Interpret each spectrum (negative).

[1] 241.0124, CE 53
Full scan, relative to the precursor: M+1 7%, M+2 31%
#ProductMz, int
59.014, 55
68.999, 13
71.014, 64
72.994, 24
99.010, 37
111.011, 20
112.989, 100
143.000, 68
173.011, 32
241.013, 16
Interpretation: Ion formula probably C7H10ClO7-. Another ion of the same compound would help confirm this. Observed at 2.2 min.

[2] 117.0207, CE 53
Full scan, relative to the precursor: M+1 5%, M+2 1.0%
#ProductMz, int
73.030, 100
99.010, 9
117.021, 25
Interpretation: Ion formula probably C5HN4-. Another ion of the same compound would help confirm this. Observed at 2.2 min.

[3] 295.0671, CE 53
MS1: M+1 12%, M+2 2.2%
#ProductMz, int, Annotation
59.014, 11, C2H3O2-
62.004, 9, 
71.014, 36, C3H3O2-
72.993, 16, C2HO3-
89.025, 100, C3H5O3-
91.990, 11, 
99.010, 12, C4H3O3-
112.989, 41, 
143.000, 36, 
173.011, 13, 
Interpretation: Likely formula C10H16O10 ([M-H]-, ion C10H15O10-). Estimated probability 0.85. Observed at 2.2 min.

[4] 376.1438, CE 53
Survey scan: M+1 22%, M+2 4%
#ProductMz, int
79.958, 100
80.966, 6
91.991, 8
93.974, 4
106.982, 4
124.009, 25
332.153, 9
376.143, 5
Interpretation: Tentative formulas, best first: C16H26NO7S- (score 0.19, explains 53%). Observed at 2.2 min.

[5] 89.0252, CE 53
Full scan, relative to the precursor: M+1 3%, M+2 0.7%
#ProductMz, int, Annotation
71.014, 3, C3H3O2- (loss of H2O)
72.993, 1, C2HO3- (loss of CH4)
87.009, 2, 
89.025, 100, C3H5O3- (precursor)
Interpretation: Likely formula C3H6O3 ([M-H]-, ion C3H5O3-). Estimated probability 0.84. Observed at 2.3 min.
Structure candidates for C3H6O3 [M-H]-, most likely first: Lactic acid, CC(O)C(=O)O (24%) | 1,1-dihydroxypropan-2-one, CC(=O)C(O)O (8%) | Dihydroxyacetone, O=C(CO)CO (6%) | prop-2-ene-1,1,2-triol, C=C(O)C(O)O (5%) | 3,3-dihydroxypropanal, O=CCC(O)O (4%) | not listed (53%)

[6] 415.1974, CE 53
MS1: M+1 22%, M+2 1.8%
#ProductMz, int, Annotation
59.014, 30, C2H3O2-
71.014, 67, C3H3O2-
72.993, 21, C2HO3-
75.009, 60, C2H3O3-
85.030, 24, C4H5O2-
87.009, 20, C3H3O3-
298.060, 11, 
303.732, 11, 
359.809, 11, 
415.198, 100, C20H31O9- (precursor)
Interpretation: Likely formula C20H32O9 ([M-H]-, ion C20H31O9-). Estimated probability 0.88. Observed at 2.3 min.

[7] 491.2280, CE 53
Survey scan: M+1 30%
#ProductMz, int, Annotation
59.014, 24, C2H3O2-
71.014, 33, C3H3O2-
85.030, 20, C4H5O2-
105.127, 13, 
141.102, 15, 
149.938, 13, 
198.881, 16, 
225.901, 15, 
315.197, 100, C20H27O3-
491.229, 52, C26H35O9- (precursor)
Interpretation: Ion formula probably C26H35O9-. Estimated probability 0.79. Observed at 2.3 min.

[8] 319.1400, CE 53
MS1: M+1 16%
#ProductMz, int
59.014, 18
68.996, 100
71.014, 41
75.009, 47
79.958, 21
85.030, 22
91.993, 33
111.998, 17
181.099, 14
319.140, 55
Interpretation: By mass alone: 75.009 C2H3O3-, 71.014 C3H3O2-, 59.014 C2H3O2-. Observed at 2.3 min.

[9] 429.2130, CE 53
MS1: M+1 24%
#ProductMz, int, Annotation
59.014, 30, C2H3O2-
71.014, 84, C3H3O2-
72.993, 22, C2HO3-
75.009, 72, C2H3O3-
85.030, 37, C4H5O2-
87.010, 24, C3H3O3-
91.992, 24, 
195.094, 27, 
266.063, 23, 
429.215, 100, C21H33O9- (precursor)
Interpretation: Likely formula C21H34O9 ([M-H]-, ion C21H33O9-). Estimated probability 0.87. Observed at 2.3 min.

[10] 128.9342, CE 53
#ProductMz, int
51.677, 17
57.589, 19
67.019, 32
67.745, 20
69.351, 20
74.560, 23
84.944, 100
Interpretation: Reads as inorganic or metal-containing ion. A better scan would help confirm this. Estimated probability 0.78. The spectrum may be mixed. Observed at 2.3 min.

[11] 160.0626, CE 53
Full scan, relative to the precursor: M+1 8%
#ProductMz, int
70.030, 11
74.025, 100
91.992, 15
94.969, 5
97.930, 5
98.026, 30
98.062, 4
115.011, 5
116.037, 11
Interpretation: By mass alone: 74.025 C2H4NO2-, 70.030 C3H4NO-. Often a marker: 74.025 (glycinate); isomers are possible. Observed at 2.3 min.

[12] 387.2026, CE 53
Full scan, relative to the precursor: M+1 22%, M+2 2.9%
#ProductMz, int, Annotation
57.034, 13, C3H5O-
59.014, 25, C2H3O2-
68.999, 13, C3HO2-
71.014, 55, C3H3O2-
72.993, 18, C2HO3-
75.009, 65, C2H3O3-
85.030, 33, C4H5O2-
87.010, 17, C3H3O3-
91.990, 16, 
387.204, 100, C19H31O8- (precursor)
Interpretation: Likely formula C19H32O8 ([M-H]-, ion C19H31O8-). Estimated probability 0.88. Observed at 2.3 min.

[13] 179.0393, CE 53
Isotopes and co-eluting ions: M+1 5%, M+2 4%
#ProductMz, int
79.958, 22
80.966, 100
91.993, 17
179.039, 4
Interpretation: Reads as inorganic or metal-containing ion. Estimated probability 0.80. Observed at 2.3 min.

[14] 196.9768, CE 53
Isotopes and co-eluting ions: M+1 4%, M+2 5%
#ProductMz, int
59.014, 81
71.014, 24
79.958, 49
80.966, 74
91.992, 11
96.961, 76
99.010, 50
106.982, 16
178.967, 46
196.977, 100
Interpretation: Mass differences fit H2O to 178.967. By mass alone: 71.014 C3H3O2-, 59.014 C2H3O2-. Observed at 2.3 min.

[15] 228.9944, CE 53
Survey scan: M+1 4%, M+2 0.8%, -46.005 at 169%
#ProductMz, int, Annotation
68.996, 100, CF3-
112.987, 32, 
182.990, 8, C3HF6O2- (loss of CH2O2)
Interpretation: Ion formula probably C4H3F6O4-. Estimated probability 0.84. Observed at 2.4 min.

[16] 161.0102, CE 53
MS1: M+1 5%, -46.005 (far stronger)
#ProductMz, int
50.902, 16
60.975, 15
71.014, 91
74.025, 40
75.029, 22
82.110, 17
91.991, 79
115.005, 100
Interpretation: Mass differences fit CH2O2 to 115.005. By mass alone: 71.014 C3H3O2-. Observed at 2.4 min.

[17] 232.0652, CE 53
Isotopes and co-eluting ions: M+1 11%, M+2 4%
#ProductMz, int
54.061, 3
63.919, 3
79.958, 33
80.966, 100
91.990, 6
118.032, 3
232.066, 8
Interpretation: Tentative formulas, best first: C9H14NO4S- (score 0.75, explains 66%). The first would be C9H15NO4S as [M-H]-. Observed at 2.4 min.

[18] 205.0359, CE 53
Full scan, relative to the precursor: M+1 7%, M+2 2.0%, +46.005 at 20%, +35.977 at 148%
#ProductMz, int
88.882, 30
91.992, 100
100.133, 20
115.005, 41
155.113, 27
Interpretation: Ion formula probably C7H9O7-. A better scan would help confirm this. Much of the strong signal is not assigned to this ion. Observed at 2.4 min.

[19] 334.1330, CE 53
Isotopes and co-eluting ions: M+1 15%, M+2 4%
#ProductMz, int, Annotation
79.958, 100, 
80.966, 7, HO3S-
93.974, 4, 
106.982, 5, 
124.009, 25, 
334.133, 17, C14H24NO6S- (precursor)
Interpretation: Likely formula C14H25NO6S ([M-H]-, ion C14H24NO6S-). Estimated probability 0.72. Observed at 2.5 min.

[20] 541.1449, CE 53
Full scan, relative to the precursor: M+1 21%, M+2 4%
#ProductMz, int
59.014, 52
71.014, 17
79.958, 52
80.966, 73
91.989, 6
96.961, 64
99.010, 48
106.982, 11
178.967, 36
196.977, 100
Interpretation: By mass alone: 71.014 C3H3O2-, 59.014 C2H3O2-. Observed at 2.5 min.

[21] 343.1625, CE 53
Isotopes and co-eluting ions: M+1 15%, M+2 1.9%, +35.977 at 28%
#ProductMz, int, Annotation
87.057, 51, C3H7N2O-
88.041, 100, C3H6NO2-
91.988, 18, 
91.994, 33, 
115.089, 25, 
129.069, 20, 
159.079, 15, C6H11N2O3-
186.126, 28, 
241.727, 14, 
343.164, 76, C14H23N4O6- (precursor)
Interpretation: Ion formula probably C14H23N4O6-. A better scan would help confirm this. Estimated probability 0.70. Observed at 2.5 min.
Structure candidates for C14H24N4O6 [M-H]-, most likely first: CC(=O)NC(C)C(=O)NC(C)C(=O)NC(C)C(=O)NC(C)C(=O)O (27%) | not listed (73%)

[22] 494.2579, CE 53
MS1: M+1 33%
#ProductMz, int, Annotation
67.948, 4, 
79.958, 100, 
80.966, 12, HO3S-
106.982, 8, 
124.009, 5, 
155.864, 5, 
340.995, 5, 
355.095, 6, 
461.193, 5, 
494.257, 84, C26H40NO6S- (precursor)
Interpretation: Ion formula probably C26H40NO6S-. Another ion of the same compound would help confirm this. Estimated probability 0.87. Observed at 2.5 min.

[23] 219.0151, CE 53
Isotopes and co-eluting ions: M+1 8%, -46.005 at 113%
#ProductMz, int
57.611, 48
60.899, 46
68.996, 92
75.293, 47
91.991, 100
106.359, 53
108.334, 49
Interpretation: Ion formula probably C8H9O5S-. The selected precursor is its M+2 isotope peak. Observed at 2.5 min.

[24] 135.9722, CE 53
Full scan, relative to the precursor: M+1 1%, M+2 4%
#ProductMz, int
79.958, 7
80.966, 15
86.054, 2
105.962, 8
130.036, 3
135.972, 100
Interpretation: Reads as inorganic or metal-containing ion. A better scan would help confirm this. Estimated probability 0.78. Observed at 2.6 min.

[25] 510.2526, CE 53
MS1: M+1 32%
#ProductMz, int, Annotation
79.958, 100, 
80.966, 11, HO3S-
95.953, 4, 
106.983, 9, 
124.009, 6, 
495.227, 3, 
496.233, 5, 
Interpretation: Ion formula probably C26H40NO7S-. Likely class: Steroids and steroid derivatives. Estimated probability 0.68. Observed at 2.6 min.

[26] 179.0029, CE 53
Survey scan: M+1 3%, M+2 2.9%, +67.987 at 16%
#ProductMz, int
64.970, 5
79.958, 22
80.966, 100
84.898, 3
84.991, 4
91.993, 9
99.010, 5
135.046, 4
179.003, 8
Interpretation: Reads as inorganic or metal-containing ion. Estimated probability 0.80. Observed at 2.6 min.

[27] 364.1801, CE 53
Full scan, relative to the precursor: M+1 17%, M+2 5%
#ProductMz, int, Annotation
79.958, 100, 
80.966, 13, HO3S-
91.993, 5, 
93.974, 6, 
106.982, 9, 
364.181, 47, C16H30NO6S- (precursor)
Interpretation: Ion formula probably C16H30NO6S-. Estimated probability 0.60. Observed at 2.6 min.
Structure candidates for C16H31NO6S [M-H]-, most likely first: O=C(O)CCCCCCCCCCCCC(=O)NCCS(=O)(=O)O (in silico) (10%) | not listed (90%)

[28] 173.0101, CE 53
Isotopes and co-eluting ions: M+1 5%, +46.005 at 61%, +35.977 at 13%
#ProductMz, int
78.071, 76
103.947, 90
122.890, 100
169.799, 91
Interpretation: Reads as inorganic or metal-containing ion. Estimated probability 0.65. Observed at 2.6 min.

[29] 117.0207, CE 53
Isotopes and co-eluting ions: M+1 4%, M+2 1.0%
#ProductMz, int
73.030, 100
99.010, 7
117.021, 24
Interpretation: Mass differences fit CO2 to 73.030. By mass alone: 73.030 C3H5O2-. Observed at 2.6 min.

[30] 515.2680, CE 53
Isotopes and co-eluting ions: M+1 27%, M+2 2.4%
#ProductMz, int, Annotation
79.959, 10, 
96.963, 8, 
407.281, 100, C24H39O5-
515.270, 36, C26H43O8S- (precursor)
Interpretation: Likely formula C26H44O8S ([M-H]-, ion C26H43O8S-). Likely class: Steroids and steroid derivatives. Estimated probability 0.80. Observed at 2.6 min.
Structure candidates for C26H44O8S [M-H]-, most likely first: CC(CCC(=O)OCCS(=O)(=O)O)C1CCC2C3C(O)CC4CC(O)CCC4(C)C3CC(O)C12C (35%) | CC(CCC(=O)OCCS(=O)(=O)O)C1CCC2C3C(O)C(O)C4CC(O)CCC4(C)C3CCC12C (in silico) (6%) | not listed (59%)

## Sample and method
Organism or sample type: Mus musculus
MS platform: Thermo Q Exactive Orbitrap
Study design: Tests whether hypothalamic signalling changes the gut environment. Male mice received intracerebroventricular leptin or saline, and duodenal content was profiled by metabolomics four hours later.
Time: 4 h after injection
Material: duodenum intestinal content
Treatment: vehicle (saline)
Run details: treatment group: Vehicle; chromatography: HILIC; Merck SeQuant ZIC-HILIC (150 x 2.1 mm, 5 µm)
Dataset: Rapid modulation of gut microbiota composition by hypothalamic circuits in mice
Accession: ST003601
